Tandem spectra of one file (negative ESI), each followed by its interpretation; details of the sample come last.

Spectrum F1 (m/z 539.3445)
peak 59.0138 I=100 = C2H3O2-
peak 61.9883 I=25
peak 71.0139 I=45 = C3H3O2-
peak 73.0295 I=17 = C3H5O2-
peak 83.0140 I=10 = C4H3O2-
peak 85.0296 I=22 = C4H5O2-
peak 87.0452 I=22 = C4H7O2-
peak 89.0245 I=20 = C3H5O3-
peak 101.0245 I=30 = C4H5O3-
peak 113.0245 I=16 = C5H5O3-
peak 119.0352 I=7 = C4H7O4-
peak 133.0294 I=7 = C8H5O2-
peak 135.0451 I=8 = C8H7O2-
peak 161.0249 I=16 = C9H5O3-
peak 161.0454 I=12 = C6H9O5-
peak 285.0396 I=21
peak 479.3222 I=86 = C24H47O9-
peak 539.3479 I=12 = C26H51O11- precursor
Tentative composition C26H51O11-. CE 27.5.

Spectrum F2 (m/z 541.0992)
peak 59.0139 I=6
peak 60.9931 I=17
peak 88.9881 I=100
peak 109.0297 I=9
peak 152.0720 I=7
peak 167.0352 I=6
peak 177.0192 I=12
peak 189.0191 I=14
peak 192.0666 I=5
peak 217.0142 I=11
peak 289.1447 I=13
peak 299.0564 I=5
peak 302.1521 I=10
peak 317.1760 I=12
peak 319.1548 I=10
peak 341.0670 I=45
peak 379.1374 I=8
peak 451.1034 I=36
Low-mass fragments fit 152.0720 C8H10NO2-, 109.0297 C6H5O2-, 59.0139 C2H3O2-. CE 27.5.

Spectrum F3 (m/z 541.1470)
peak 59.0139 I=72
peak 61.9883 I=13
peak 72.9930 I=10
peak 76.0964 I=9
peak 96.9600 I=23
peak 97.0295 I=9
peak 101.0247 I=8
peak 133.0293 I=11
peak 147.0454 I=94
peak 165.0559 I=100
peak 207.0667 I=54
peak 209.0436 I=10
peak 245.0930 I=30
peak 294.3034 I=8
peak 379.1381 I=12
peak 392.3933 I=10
Low-mass fragments fit 101.0247 C4H5O3-, 97.0295 C5H5O2-, 72.9930 C2HO3-, 59.0139 C2H3O2-. Candidate ion formulas, none certain: C27H29N2O6S2- 0.34. CE 27.5.

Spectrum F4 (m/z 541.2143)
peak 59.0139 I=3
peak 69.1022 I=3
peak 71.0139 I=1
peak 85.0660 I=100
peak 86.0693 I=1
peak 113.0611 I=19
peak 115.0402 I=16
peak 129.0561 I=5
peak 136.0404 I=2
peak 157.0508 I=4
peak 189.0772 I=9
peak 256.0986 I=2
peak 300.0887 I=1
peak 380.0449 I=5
Low-mass fragments fit 129.0561 C6H9O3-, 115.0402 C5H7O3-, 113.0611 C6H9O2-, 85.0660 C5H9O-. Candidate ion formulas, none certain: C23H33N4O11- 0.16. CE 27.5.

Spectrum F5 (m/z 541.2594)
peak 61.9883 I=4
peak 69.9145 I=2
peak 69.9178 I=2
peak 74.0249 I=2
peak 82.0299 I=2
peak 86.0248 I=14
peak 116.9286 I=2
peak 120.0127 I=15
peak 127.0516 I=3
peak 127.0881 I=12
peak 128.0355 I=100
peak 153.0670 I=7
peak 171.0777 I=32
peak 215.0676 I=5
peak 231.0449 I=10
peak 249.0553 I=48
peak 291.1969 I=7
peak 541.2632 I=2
Low-mass fragments fit 171.0777 C7H11N2O3-, 153.0670 C7H9N2O2-, 128.0355 C5H6NO3-, 127.0881 C6H11N2O-, 86.0248 C3H4NO2-. Candidate ion formulas, none certain: C26H41N2O8S- 0.37. CE 27.5.

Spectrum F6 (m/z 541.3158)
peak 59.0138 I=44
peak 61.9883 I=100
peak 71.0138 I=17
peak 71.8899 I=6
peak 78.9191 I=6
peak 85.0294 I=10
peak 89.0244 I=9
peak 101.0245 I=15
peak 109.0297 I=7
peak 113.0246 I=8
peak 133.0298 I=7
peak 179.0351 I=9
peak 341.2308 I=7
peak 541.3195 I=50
Low-mass fragments fit 113.0246 C5H5O3-, 109.0297 C6H5O2-, 101.0245 C4H5O3-, 89.0244 C3H5O3-, 85.0294 C4H5O2-, 71.0138 C3H3O2-, 59.0138 C2H3O2-. Candidate ion formulas, none certain: C24H49N2O9S- 0.20. CE 27.5.

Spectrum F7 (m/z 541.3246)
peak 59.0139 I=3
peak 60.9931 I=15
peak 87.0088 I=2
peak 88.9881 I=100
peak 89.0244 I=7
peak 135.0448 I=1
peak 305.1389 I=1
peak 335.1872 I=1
Low-mass fragments fit 89.0244 C3H5O3-. Candidate ion formulas, none certain: C26H45N4O8- 0.40. CE 27.5.

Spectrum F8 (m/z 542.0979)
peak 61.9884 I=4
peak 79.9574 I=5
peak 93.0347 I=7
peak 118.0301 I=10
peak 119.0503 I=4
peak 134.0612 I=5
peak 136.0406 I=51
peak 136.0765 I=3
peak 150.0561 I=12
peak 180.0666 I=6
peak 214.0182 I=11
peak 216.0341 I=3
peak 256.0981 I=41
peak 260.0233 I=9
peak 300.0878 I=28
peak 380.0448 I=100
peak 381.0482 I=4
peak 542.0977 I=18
Losses from the precursor: C6H10O5 to 380.0448. Candidate ion formulas, none certain: C22H24NO13S- 0.89. The first would be C22H25NO13S as [M-H]-. If C22H24NO13S-: fragment formulas: 380.0448 C16H14NO8S-, 300.0878 C16H14NO5-, 260.0233 C9H10NO6S-, 256.0981 C15H14NO3-, 214.0182 C8H8NO4S-, 180.0666 C9H10NO3-, 150.0561 C8H8NO2-, 136.0406 C7H6NO2-, 134.0612 C8H8NO-, 119.0503 C8H7O-, 118.0301 C7H4NO-, 93.0347 C6H5O-. CE 27.5.

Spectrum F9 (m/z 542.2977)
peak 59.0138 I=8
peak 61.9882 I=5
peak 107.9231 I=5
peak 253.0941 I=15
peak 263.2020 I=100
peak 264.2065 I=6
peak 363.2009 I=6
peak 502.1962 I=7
Low-mass fragments fit 59.0138 C2H3O2-. CE 27.5.

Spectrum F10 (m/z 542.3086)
peak 59.0137 I=3 = C2H3O2-
peak 61.9884 I=20
peak 84.0456 I=8 = C4H6NO-
peak 102.0562 I=22 = C4H8NO2-
peak 109.0411 I=4 = C5H5N2O-
peak 127.0515 I=19 = C5H7N2O2-
peak 128.0355 I=57 = C5H6NO3-
peak 145.0620 I=22 = C5H9N2O3-
peak 146.0454 I=4 = C5H8NO4-
peak 223.2069 I=19 = C15H27O-
peak 266.2141 I=4 = C16H28NO2-
peak 267.1960 I=12 = C16H27O3-
peak 285.2068 I=3 = C16H29O4-
peak 307.2750 I=3 = C19H35N2O-
peak 395.2554 I=3 = C21H35N2O5-
peak 413.2661 I=20 = C21H37N2O6-
peak 524.2990 I=6 = C26H42N3O8-
peak 542.3087 I=100 = C26H44N3O9- precursor
Tentative composition C26H44N3O9-. CE 27.5.

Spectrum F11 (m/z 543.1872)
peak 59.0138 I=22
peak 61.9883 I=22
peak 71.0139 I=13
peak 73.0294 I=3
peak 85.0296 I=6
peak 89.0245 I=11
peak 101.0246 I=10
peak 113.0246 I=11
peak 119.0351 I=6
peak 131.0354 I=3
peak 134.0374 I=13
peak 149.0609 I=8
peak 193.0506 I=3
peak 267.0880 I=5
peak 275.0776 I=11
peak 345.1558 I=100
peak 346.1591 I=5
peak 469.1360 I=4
Low-mass fragments fit 113.0246 C5H5O3-, 101.0246 C4H5O3-, 89.0245 C3H5O3-, 85.0296 C4H5O2-, 71.0139 C3H3O2-, 59.0138 C2H3O2-. CE 27.5.

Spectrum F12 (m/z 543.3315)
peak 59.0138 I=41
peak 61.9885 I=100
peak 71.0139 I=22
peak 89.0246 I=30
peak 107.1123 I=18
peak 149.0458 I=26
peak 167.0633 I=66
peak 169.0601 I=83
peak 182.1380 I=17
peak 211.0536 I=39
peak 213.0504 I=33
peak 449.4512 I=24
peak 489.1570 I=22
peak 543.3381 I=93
Low-mass fragments fit 89.0246 C3H5O3-, 71.0139 C3H3O2-, 59.0138 C2H3O2-. Possible markers: 89.0246 (lactate). CE 27.5.

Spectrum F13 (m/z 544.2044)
peak 59.0139 I=100 = C2H3O2-
peak 61.9884 I=38
peak 71.0138 I=41 = C3H3O2-
peak 73.0297 I=19 = C3H5O2-
peak 85.0295 I=16 = C4H5O2-
peak 87.0089 I=18 = C3H3O3-
peak 89.0245 I=31 = C3H5O3-
peak 101.0246 I=40 = C4H5O3-
peak 103.0402 I=28 = C4H7O3-
peak 125.0247 I=26 = C6H5O3-
peak 148.0529 I=24 = C9H8O2-•
peak 149.0094 I=65 = C4H5O6-
peak 163.0403 I=14 = C9H7O3-
peak 163.0616 I=21 = C6H11O5-
peak 163.0766 I=30 = C10H11O2-
peak 164.0798 I=25
peak 176.9694 I=16
peak 307.1042 I=14 = C12H19O9-
Tentative composition C24H34NO13-. CE 27.5.

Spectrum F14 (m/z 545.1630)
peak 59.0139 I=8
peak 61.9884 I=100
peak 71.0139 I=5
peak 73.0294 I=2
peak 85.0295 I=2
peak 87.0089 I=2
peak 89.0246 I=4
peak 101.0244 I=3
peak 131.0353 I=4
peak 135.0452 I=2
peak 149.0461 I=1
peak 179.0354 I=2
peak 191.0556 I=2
Low-mass fragments fit 59.0139 C2H3O2-. Candidate ion formulas, none certain: C22H29N2O14- 0.43. CE 27.5.

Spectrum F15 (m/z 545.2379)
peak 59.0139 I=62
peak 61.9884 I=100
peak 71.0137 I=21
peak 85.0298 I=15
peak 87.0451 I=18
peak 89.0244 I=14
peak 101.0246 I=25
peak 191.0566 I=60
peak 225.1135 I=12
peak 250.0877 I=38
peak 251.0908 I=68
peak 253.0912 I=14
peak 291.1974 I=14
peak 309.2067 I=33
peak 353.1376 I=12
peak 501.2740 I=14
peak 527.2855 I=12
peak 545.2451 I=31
Low-mass fragments fit 101.0246 C4H5O3-, 89.0244 C3H5O3-, 87.0451 C4H7O2-, 85.0298 C4H5O2-, 71.0137 C3H3O2-, 59.0139 C2H3O2-. Candidate ion formulas, none certain: C23H38N4O9P- 0.12. CE 27.5.

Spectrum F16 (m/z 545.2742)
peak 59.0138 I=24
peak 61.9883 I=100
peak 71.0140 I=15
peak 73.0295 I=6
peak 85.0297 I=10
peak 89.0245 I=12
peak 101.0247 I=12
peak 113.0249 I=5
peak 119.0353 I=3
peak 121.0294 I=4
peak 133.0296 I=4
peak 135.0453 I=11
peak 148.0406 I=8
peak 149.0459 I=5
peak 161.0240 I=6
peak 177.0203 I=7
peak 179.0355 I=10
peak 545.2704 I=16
Low-mass fragments fit 101.0247 C4H5O3-, 89.0245 C3H5O3-, 85.0297 C4H5O2-, 73.0295 C3H5O2-, 71.0140 C3H3O2-, 59.0138 C2H3O2-. CE 27.5.

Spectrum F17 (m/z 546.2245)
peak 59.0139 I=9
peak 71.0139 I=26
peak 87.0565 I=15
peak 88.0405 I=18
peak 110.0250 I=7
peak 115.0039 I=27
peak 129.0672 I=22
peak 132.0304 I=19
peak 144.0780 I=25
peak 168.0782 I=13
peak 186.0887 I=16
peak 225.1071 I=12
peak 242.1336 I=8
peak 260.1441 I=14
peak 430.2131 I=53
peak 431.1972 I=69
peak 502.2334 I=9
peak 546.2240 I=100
Low-mass fragments fit 168.0782 C7H10N3O2-, 144.0780 C5H10N3O2-, 129.0672 C5H9N2O2-, 115.0039 C4H3O4-, 110.0250 C5H4NO2-, 88.0405 C3H6NO2-, 87.0565 C3H7N2O-, 71.0139 C3H3O2-, 59.0139 C2H3O2-. Candidate ion formulas, none certain: C30H32N3O7- 0.39. CE 27.5.

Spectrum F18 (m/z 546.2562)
peak 59.0139 I=74 = C2H3O2-
peak 61.9884 I=10
peak 71.0139 I=57 = C3H3O2-
peak 73.0295 I=15 = C3H5O2-
peak 83.0139 I=6 = C4H3O2-
peak 85.0298 I=15 = C4H5O2-
peak 89.0245 I=66 = C3H5O3-
peak 99.0089 I=12 = C4H3O3-
peak 101.0246 I=41 = C4H5O3-
peak 113.0246 I=18 = C5H5O3-
peak 119.0351 I=8 = C4H7O4-
peak 131.0353 I=18 = C5H7O4-
peak 149.0459 I=33 = C5H9O5-
peak 161.0458 I=8 = C6H9O5-
peak 191.0567 I=11 = C7H11O6-
peak 285.0399 I=6 = C15H9O6-
peak 371.2086 I=12 = C19H31O7-
peak 503.2505 I=100 = C24H39O11-
Tentative composition C25H40NO12-. CE 27.5.

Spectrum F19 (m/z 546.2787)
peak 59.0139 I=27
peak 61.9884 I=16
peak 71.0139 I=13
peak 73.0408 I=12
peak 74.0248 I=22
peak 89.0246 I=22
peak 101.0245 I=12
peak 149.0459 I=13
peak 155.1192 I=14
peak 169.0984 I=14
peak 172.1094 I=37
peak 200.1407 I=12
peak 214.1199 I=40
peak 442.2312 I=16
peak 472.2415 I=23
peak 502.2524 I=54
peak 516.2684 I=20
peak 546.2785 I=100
Losses from the precursor: CH2O to 516.2684. Low-mass fragments fit 172.1094 C7H14N3O2-, 169.0984 C8H13N2O2-, 155.1192 C8H15N2O-, 149.0459 C5H9O5-, 101.0245 C4H5O3-, 89.0246 C3H5O3-, 74.0248 C2H4NO2-, 73.0408 C2H5N2O-, 71.0139 C3H3O2-, 59.0139 C2H3O2-. Possible markers: 89.0246 (lactate), 74.0248 (glycinate). Candidate ion formulas, none certain: C23H40N5O10- 0.31. CE 27.5.

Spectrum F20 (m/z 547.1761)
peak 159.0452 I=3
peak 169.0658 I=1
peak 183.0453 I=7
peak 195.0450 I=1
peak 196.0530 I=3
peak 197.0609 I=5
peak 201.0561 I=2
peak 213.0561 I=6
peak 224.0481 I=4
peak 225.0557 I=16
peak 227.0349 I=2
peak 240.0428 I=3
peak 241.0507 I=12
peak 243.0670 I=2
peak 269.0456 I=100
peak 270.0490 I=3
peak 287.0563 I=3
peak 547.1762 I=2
Candidate ion formulas, none certain: C34H27O7- 0.66. The first would be C34H28O7 as [M-H]-. If C34H27O7-: fragment formulas: 269.0456 C15H9O5-, 241.0507 C14H9O4-, 225.0557 C14H9O3-, 213.0561 C13H9O3-, 197.0609 C13H9O2-, 183.0453 C12H7O2-. CE 27.5.

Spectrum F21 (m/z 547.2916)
peak 121.0297 I=2 = C7H5O2-
peak 133.0298 I=23 = C8H5O2-
peak 134.0375 I=43 = C8H6O2-•
peak 135.0456 I=31 = C8H7O2-
peak 137.0247 I=19 = C7H5O3-
peak 139.0401 I=7 = C7H7O3-
peak 150.0321 I=2
peak 161.0246 I=24 = C9H5O3-
peak 178.0272 I=13 = C9H6O4-•
peak 179.0351 I=22 = C9H7O4-
peak 184.1113 I=1
peak 191.2438 I=1
peak 255.0304 I=2
peak 423.3716 I=2
peak 429.2642 I=3 = C26H37O5-
peak 455.2451 I=10 = C27H35O6-
peak 473.2530 I=10 = C27H37O7-
peak 547.2914 I=100 = C30H43O9- precursor
Tentative composition C30H43O9-. CE 27.5.

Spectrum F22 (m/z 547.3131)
peak 59.0138 I=15 = C2H3O2-
peak 71.0136 I=4 = C3H3O2-
peak 101.0246 I=3
peak 191.1941 I=2
peak 209.1904 I=2
peak 222.1277 I=2
peak 251.2019 I=100 = C16H27O2-
peak 252.2042 I=5
peak 253.0923 I=15 = C9H17O8-
peak 324.8563 I=2
peak 403.4711 I=2
Tentative composition C27H47O11-. CE 27.5.

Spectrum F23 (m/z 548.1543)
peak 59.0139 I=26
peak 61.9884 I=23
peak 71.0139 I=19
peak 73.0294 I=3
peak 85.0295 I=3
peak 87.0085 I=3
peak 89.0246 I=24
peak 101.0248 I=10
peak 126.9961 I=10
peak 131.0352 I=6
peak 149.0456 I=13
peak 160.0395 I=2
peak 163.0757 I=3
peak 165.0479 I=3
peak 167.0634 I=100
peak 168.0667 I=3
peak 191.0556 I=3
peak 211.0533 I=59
Candidate ion formulas, none certain: C22H31NO13P- 0.70. If C22H31NO13P-: peaks explained: 211.0533 C10H12O3P-, 149.0456 C5H9O5-, 131.0352 C5H7O4-, 101.0248 C4H5O3-, 89.0246 C3H5O3-, 71.0139 C3H3O2-, 59.0139 C2H3O2-. CE 27.5.

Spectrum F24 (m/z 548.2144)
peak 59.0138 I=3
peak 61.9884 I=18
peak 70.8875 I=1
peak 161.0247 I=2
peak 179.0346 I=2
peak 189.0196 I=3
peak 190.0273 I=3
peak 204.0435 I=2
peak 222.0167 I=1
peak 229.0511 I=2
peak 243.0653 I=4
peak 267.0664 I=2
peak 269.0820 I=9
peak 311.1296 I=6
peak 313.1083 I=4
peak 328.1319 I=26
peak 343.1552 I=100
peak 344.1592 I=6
Unknown. CE 27.5.

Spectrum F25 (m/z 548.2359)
peak 55.9804 I=1
peak 59.0139 I=22 = C2H3O2-
peak 61.9884 I=100
peak 70.0429 I=3
peak 71.0139 I=4
peak 73.0296 I=4 = C3H5O2-
peak 75.9208 I=1
peak 85.0296 I=2
peak 89.0248 I=1
peak 101.0245 I=8 = C4H5O3-
peak 112.9886 I=1
peak 113.0248 I=2
peak 135.0453 I=2
peak 155.1632 I=1
peak 159.8942 I=1
peak 161.0452 I=2
Tentative composition C24H38NO13-. CE 27.5.

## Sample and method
Organism listed for the study: Clematis chinensis
Mass spectrometer: Q Exactive
Study: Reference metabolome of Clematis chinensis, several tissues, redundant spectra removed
